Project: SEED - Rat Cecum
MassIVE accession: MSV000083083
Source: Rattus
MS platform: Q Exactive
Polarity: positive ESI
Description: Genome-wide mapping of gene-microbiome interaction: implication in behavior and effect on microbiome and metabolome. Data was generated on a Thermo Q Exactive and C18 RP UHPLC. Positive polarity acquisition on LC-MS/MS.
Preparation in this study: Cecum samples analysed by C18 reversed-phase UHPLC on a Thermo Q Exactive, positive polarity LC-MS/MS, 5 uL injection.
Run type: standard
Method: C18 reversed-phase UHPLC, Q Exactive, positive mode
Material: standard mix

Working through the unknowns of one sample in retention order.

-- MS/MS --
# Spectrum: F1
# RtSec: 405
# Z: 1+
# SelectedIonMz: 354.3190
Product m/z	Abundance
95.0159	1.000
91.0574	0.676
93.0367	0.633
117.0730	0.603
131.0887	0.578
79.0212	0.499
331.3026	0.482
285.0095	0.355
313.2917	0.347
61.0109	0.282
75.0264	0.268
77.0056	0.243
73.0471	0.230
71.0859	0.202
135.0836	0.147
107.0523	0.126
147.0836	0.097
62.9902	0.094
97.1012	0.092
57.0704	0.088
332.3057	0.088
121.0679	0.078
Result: Fragments with one fitting formula: 97.1012 C7H13+, 71.0859 C5H11+, 57.0704 C4H9+.

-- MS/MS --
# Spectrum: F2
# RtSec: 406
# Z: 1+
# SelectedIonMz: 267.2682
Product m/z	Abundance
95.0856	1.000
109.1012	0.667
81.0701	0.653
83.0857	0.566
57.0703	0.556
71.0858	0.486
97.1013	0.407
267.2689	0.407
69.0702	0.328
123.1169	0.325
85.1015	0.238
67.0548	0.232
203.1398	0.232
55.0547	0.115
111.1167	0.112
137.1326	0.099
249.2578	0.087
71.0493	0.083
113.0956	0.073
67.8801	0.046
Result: Ion formula C18H35O+; adduct and structure open. Class: Fatty Acyls. Estimated probability 1.00.

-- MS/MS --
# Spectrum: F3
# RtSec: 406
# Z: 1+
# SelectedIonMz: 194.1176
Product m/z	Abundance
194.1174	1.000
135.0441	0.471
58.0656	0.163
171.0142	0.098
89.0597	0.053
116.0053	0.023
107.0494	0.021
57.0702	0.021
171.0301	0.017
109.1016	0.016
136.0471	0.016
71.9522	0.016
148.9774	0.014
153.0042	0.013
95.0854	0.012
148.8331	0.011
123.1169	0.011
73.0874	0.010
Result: Tentatively (4-carboxyphenyl)methyl-trimethylazanium, C[N+](C)(C)Cc1ccc(C(=O)O)cc1 (C11H16NO2, [M]+). Estimated probability 0.55.
Ranked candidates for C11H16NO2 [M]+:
(4-carboxyphenyl)methyl-trimethylazanium, C[N+](C)(C)Cc1ccc(C(=O)O)cc1 (55%)
(3-carboxyphenyl)methyl-trimethylazanium, C[N+](C)(C)Cc1cccc(C(=O)O)c1 (6%)
other (39%)

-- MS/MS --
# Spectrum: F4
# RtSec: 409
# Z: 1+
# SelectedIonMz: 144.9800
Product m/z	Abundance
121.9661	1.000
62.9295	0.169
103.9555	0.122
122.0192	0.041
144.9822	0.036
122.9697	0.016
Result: Likely inorganic or metal-containing ion. A better scan would help confirm this. Estimated probability 0.78.

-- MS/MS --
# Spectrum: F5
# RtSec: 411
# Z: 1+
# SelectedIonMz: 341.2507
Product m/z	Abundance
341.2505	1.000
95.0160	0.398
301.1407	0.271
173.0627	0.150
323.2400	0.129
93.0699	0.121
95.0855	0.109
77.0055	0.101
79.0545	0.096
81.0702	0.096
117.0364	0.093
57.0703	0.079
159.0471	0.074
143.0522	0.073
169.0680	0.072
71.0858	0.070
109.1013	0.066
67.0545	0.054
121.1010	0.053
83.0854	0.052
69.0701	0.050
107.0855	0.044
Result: Precursor loses H2O to 323.2400. Fragments with one fitting formula: 95.0855 C7H11+, 93.0699 C7H9+, 81.0702 C6H9+, 79.0545 C6H7+, 57.0703 C4H9+.

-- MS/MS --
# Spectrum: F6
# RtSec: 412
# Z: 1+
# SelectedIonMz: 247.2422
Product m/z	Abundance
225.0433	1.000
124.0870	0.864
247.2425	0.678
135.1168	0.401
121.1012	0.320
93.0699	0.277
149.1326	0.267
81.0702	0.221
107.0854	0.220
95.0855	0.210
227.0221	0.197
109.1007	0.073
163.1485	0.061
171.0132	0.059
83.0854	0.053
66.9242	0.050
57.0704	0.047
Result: Main product ions: 135.1168 C10H15+, 121.1012 C9H13+, 93.0699 C7H9+. Ion formula C18H31+; adduct and structure open.

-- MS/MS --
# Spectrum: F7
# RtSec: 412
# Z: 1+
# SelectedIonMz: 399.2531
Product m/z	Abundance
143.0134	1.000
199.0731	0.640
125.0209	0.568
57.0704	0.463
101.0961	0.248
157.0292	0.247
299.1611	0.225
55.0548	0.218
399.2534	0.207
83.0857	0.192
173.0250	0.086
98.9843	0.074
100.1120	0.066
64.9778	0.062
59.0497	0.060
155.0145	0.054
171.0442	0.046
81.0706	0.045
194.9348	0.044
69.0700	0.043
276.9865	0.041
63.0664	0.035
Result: Ion formula probably C18H40O7P+. A better scan would help confirm this. Estimated probability 0.76.

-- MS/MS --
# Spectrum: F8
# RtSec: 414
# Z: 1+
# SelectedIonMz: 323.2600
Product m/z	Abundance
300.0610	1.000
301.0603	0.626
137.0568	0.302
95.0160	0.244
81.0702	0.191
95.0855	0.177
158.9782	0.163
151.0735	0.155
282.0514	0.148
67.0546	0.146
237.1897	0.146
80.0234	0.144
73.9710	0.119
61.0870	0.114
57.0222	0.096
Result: Fragments with one fitting formula: 95.0855 C7H11+, 81.0702 C6H9+, 67.0546 C5H7+.

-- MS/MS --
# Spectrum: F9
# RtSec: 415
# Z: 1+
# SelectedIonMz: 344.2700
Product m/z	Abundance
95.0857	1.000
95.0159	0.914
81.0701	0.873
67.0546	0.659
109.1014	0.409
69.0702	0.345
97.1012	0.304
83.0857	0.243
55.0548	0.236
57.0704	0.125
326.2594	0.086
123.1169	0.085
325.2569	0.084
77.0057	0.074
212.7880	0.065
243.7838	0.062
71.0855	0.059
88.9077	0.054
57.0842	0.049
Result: Fragments with one fitting formula: 109.1014 C8H13+, 95.0857 C7H11+, 81.0701 C6H9+, 69.0702 C5H9+, 67.0546 C5H7+.

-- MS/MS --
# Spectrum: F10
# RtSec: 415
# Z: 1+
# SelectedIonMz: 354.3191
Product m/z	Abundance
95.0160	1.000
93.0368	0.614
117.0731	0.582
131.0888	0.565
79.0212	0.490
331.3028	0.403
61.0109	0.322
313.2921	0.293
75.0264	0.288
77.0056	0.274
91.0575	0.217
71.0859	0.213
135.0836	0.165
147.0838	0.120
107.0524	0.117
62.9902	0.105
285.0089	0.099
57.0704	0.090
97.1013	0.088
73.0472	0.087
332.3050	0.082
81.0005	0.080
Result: Fragments with one fitting formula: 97.1013 C7H13+, 71.0859 C5H11+, 57.0704 C4H9+.

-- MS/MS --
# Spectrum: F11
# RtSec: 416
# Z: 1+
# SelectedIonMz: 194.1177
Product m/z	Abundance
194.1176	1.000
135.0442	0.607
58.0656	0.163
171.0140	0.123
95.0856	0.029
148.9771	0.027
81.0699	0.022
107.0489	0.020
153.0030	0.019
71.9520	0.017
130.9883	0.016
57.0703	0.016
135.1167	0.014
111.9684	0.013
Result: Tentatively (4-carboxyphenyl)methyl-trimethylazanium, C[N+](C)(C)Cc1ccc(C(=O)O)cc1 (C11H16NO2, [M]+). Estimated probability 0.56.
Ranked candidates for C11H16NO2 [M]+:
(4-carboxyphenyl)methyl-trimethylazanium, C[N+](C)(C)Cc1ccc(C(=O)O)cc1 (56%)
(3-carboxyphenyl)methyl-trimethylazanium, C[N+](C)(C)Cc1cccc(C(=O)O)c1 (6%)
other (38%)

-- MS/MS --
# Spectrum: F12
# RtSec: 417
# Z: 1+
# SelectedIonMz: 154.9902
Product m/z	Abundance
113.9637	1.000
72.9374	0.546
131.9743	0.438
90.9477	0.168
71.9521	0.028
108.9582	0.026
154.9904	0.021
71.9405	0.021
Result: Likely inorganic or metal-containing ion. Estimated probability 0.80.

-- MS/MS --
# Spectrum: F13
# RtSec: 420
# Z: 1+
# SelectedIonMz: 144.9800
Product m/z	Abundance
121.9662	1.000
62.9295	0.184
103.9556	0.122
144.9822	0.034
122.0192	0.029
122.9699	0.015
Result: Likely inorganic or metal-containing ion. A better scan would help confirm this. Estimated probability 0.78.

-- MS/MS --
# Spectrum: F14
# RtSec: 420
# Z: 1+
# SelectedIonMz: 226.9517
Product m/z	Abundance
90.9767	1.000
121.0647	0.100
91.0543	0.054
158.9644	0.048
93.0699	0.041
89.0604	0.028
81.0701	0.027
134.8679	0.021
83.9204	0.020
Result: Reads as salt cluster ion (C3HO4F3Na3+). Estimated probability 0.97.

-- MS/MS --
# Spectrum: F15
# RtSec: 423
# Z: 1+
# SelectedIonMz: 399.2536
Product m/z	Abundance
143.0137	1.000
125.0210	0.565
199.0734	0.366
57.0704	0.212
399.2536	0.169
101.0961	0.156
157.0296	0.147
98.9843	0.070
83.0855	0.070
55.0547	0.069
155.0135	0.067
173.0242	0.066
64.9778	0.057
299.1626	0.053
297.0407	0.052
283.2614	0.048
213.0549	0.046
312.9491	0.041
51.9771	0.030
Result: Fragments with one fitting formula: 101.0961 C6H13O+, 83.0855 C6H11+, 57.0704 C4H9+, 55.0547 C4H7+.

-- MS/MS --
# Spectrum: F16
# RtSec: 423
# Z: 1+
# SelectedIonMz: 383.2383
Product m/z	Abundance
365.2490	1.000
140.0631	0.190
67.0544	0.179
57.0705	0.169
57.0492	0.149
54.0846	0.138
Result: Fragments with one fitting formula: 67.0544 C5H7+, 57.0705 C4H9+.

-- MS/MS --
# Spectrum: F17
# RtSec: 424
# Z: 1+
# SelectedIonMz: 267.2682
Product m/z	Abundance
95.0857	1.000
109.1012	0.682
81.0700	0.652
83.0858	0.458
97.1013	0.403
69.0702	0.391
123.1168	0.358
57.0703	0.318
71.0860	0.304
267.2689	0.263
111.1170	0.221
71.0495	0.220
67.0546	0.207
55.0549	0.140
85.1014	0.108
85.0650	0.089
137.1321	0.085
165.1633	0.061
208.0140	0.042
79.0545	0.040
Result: Fragment formulas: 109.1012 C8H13+, 97.1013 C7H13+, 95.0857 C7H11+, 83.0858 C6H11+, 81.0700 C6H9+, 69.0702 C5H9+. Ion formula C18H35O+; adduct and structure open. Class: Fatty Acyls. Estimated probability 1.00.

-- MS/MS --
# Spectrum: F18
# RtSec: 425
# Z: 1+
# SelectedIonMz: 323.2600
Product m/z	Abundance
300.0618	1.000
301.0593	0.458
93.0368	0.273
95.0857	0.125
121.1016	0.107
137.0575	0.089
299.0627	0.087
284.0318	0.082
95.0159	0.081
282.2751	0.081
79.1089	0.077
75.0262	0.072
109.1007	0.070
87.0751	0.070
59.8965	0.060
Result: Fragments with one fitting formula: 121.1016 C9H13+, 109.1007 C8H13+, 95.0857 C7H11+.

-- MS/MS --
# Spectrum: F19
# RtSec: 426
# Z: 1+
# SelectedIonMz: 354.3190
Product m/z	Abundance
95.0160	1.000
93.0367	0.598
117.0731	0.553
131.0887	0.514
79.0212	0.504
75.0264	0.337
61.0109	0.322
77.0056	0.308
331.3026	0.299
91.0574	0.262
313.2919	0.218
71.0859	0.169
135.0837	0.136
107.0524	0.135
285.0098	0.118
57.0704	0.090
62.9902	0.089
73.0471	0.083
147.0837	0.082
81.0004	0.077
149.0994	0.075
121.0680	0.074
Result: Fragments with one fitting formula: 71.0859 C5H11+, 57.0704 C4H9+.

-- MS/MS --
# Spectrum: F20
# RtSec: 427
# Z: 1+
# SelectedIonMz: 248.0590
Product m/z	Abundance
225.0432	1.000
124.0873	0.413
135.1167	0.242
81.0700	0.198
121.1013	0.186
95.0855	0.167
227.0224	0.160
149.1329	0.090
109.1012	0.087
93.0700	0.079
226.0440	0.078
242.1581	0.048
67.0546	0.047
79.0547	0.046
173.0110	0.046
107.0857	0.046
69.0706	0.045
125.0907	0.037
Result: Fragments with one fitting formula: 109.1012 C8H13+, 95.0855 C7H11+, 93.0700 C7H9+, 81.0700 C6H9+.

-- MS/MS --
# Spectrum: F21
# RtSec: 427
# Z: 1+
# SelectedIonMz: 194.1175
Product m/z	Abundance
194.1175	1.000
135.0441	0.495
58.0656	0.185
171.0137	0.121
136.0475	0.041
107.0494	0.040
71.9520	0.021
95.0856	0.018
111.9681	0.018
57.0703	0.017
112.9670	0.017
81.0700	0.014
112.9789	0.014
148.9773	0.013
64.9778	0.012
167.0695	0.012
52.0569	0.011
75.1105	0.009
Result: Tentatively (4-carboxyphenyl)methyl-trimethylazanium, C[N+](C)(C)Cc1ccc(C(=O)O)cc1 (C11H16NO2, [M]+). Estimated probability 0.55.
Ranked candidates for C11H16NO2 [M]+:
(4-carboxyphenyl)methyl-trimethylazanium, C[N+](C)(C)Cc1ccc(C(=O)O)cc1 (55%)
(3-carboxyphenyl)methyl-trimethylazanium, C[N+](C)(C)Cc1cccc(C(=O)O)c1 (6%)
other (39%)

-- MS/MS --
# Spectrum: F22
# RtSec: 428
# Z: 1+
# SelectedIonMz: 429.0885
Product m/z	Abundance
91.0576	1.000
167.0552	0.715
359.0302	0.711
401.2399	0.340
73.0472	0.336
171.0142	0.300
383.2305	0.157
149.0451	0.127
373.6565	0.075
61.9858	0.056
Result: Likely siloxane background ion. Estimated probability 0.95.
